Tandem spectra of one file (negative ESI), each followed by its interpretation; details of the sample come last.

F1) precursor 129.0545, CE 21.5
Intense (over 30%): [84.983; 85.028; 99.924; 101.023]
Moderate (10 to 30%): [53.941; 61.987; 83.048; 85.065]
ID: Mass differences fit C2H4 to 101.023. The spectrum may be mixed. It comes off at 1594 s.

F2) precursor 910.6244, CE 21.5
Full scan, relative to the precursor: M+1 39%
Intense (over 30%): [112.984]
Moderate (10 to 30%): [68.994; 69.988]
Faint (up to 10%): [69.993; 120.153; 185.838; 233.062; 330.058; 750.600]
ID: Tentative composition C48H89NNaO13-. Another ion of the same compound would help confirm this. It comes off at 1148 s.

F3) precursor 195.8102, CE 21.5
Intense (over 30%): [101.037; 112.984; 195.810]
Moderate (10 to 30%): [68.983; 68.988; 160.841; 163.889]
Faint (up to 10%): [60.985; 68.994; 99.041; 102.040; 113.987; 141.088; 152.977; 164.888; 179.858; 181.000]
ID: Likely inorganic or metal-containing ion. This scan alone may not settle the call. Confidence 0.78. The spectrum may be mixed. It comes off at 1709 s.

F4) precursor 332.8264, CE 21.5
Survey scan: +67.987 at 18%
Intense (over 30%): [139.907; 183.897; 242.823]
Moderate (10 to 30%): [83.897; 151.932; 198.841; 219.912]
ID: Likely inorganic or metal-containing ion. Confidence 0.80. It comes off at 1502 s.

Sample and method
Species: Solanum lycopersicum
Acquired on: Thermo Q Exactive Plus Orbitrap
Run details: material: roots; method: C30 reversed phase, negative mode; strain: Moneymaker; treatment: hypoxia (48 h waterlogging); extract: isopropanol/chloroform/methanol lipid extraction
Data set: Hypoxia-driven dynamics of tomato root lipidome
